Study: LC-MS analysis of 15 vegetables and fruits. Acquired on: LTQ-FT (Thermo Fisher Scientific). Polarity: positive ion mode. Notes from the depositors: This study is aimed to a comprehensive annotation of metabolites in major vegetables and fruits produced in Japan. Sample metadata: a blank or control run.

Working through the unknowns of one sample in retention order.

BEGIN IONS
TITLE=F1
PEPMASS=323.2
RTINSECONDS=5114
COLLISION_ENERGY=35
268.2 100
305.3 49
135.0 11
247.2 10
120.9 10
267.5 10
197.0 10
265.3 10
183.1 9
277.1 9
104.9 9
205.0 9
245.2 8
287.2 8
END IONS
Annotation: Ion formula probably C16H35O6+. The call may need more than this one scan.

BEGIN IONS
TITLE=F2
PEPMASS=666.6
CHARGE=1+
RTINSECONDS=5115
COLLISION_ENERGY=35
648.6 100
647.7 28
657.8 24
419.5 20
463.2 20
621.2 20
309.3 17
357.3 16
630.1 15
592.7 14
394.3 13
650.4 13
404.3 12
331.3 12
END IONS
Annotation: Ion formula probably C41H80NO5+. The call may need more than this one scan.

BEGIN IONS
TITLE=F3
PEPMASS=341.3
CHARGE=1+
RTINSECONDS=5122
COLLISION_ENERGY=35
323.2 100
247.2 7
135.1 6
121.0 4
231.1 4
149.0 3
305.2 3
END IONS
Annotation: Ion formula probably C23H33O2+. The call may need more than this one scan.

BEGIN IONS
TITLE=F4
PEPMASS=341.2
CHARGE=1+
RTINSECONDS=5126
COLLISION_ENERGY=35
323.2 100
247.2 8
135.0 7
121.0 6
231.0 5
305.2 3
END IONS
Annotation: Ion formula probably C23H33O2+. The call may need more than this one scan.

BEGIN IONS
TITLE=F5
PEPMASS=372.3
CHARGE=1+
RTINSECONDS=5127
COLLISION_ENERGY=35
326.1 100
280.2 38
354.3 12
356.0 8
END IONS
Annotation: Ion formula probably C20H38NO5+. The call may need more than this one scan.

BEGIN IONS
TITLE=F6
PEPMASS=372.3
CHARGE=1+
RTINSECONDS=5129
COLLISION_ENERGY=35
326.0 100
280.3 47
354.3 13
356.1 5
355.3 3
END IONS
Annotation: Ion formula probably C20H38NO5+. The call may need more than this one scan.

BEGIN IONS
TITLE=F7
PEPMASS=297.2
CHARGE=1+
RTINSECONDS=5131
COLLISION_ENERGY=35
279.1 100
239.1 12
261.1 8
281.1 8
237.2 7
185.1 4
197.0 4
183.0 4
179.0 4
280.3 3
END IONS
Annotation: Ion formula probably C18H33O3+. The call may need more than this one scan.

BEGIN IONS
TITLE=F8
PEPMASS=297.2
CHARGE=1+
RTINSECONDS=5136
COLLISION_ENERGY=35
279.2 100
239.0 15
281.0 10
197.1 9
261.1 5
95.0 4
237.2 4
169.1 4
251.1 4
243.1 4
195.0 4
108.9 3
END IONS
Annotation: Ion formula probably C18H33O3+. The call may need more than this one scan.

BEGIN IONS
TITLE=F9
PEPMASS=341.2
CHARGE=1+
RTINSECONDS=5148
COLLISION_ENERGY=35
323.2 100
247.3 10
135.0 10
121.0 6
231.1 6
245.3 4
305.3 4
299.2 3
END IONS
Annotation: Ion formula probably C23H33O2+. The call may need more than this one scan.

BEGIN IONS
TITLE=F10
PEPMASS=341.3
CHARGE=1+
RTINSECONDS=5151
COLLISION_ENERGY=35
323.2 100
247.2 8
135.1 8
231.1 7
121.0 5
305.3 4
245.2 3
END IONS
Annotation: Ion formula probably C23H33O2+. The call may need more than this one scan. Estimated probability 0.80.

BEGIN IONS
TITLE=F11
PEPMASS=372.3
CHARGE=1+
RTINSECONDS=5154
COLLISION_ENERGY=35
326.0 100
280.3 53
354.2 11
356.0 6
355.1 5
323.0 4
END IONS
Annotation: Ion formula probably C20H38NO5+. The call may need more than this one scan.

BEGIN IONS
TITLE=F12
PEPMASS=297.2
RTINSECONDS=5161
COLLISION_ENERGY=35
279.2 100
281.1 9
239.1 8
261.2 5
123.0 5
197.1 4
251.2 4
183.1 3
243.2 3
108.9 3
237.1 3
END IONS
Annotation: Ion formula probably C18H33O3+. The call may need more than this one scan.

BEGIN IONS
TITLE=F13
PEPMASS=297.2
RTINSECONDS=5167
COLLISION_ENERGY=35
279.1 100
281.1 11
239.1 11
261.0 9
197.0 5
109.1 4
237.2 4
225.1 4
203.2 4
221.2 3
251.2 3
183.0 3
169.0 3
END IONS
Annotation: Ion formula probably C18H33O3+. The call may need more than this one scan.

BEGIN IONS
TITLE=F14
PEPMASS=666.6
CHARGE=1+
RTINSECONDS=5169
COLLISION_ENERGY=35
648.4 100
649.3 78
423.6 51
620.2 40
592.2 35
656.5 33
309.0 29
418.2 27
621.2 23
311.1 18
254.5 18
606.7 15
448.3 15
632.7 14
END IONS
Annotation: Ion formula probably C41H80NO5+. The call may need more than this one scan.

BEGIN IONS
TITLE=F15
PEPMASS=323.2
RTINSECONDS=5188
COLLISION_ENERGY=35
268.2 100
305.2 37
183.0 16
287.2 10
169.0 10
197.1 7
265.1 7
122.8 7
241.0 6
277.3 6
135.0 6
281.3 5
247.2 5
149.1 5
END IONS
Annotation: Ion formula probably C23H31O+. The call may need more than this one scan.

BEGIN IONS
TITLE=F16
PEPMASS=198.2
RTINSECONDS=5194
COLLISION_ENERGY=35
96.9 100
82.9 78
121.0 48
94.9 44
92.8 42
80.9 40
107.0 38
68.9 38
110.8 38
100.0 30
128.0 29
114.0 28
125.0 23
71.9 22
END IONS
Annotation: Ion formula probably C12H24NO+. The call may need more than this one scan.

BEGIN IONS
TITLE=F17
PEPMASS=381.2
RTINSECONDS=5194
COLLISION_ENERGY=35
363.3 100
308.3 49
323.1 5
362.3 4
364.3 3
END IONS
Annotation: Ion formula probably C25H33O3+. The call may need more than this one scan. The spectrum may be mixed.

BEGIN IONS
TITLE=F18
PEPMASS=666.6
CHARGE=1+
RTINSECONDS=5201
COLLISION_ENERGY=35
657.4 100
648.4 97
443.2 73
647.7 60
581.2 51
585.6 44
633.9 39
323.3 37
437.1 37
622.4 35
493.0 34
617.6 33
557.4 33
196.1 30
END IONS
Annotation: Ion formula probably C41H80NO5+. The call may need more than this one scan.

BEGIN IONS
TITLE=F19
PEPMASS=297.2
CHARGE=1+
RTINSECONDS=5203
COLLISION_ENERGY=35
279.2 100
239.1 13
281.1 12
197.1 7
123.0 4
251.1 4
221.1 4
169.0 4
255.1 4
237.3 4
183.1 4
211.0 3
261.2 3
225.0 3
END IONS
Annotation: Ion formula probably C18H33O3+. The call may need more than this one scan.

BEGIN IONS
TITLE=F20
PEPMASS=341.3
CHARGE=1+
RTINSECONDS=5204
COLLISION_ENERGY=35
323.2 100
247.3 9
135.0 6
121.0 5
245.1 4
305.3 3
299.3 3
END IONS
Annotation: Ion formula probably C23H33O2+. The call may need more than this one scan.

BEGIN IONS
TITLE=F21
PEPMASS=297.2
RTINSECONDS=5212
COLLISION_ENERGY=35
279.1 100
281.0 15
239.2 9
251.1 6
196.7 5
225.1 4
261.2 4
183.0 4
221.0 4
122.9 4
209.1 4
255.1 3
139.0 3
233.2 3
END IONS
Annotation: Ion formula probably C18H33O3+. The call may need more than this one scan.

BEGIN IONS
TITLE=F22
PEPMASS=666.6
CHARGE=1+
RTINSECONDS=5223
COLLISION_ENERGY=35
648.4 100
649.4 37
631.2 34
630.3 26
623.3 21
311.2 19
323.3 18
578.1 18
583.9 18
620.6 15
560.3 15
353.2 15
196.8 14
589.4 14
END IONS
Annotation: Ion formula probably C41H80NO5+. The call may need more than this one scan.

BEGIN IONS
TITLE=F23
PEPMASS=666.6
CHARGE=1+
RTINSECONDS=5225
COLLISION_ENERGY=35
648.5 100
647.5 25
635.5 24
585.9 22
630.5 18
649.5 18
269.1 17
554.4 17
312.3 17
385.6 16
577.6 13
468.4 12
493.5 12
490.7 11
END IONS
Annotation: Ion formula probably C41H80NO5+. The call may need more than this one scan.

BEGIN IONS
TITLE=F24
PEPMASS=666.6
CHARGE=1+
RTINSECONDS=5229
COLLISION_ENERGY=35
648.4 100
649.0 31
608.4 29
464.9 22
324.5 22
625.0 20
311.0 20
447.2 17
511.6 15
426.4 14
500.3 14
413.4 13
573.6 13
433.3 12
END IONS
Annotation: Ion formula probably C41H80NO5+. The call may need more than this one scan.

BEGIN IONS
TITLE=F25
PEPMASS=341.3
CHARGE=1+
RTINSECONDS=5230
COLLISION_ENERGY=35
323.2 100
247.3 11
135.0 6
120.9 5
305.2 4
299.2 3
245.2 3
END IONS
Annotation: Ion formula probably C23H33O2+. The call may need more than this one scan.

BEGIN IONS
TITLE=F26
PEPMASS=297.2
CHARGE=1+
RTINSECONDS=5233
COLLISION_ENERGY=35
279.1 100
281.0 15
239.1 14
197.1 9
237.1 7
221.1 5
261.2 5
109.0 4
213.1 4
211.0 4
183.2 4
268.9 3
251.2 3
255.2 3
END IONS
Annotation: Ion formula probably C18H33O3+. The call may need more than this one scan.

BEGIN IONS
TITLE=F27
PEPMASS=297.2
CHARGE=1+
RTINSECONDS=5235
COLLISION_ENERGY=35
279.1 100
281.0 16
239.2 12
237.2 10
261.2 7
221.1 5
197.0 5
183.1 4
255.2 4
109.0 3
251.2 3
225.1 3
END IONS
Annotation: Ion formula probably C18H33O3+. The call may need more than this one scan.

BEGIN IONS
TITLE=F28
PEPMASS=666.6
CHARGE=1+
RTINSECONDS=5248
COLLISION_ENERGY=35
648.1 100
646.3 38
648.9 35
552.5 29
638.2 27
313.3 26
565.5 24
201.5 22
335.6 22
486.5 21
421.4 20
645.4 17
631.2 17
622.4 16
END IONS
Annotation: Ion formula probably C41H80NO5+. The call may need more than this one scan.

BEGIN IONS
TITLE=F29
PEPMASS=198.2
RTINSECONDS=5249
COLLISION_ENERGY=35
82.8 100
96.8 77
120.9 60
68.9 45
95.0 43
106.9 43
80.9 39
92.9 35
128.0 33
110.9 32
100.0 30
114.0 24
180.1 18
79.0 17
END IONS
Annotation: Ion formula probably C12H24NO+. The call may need more than this one scan.
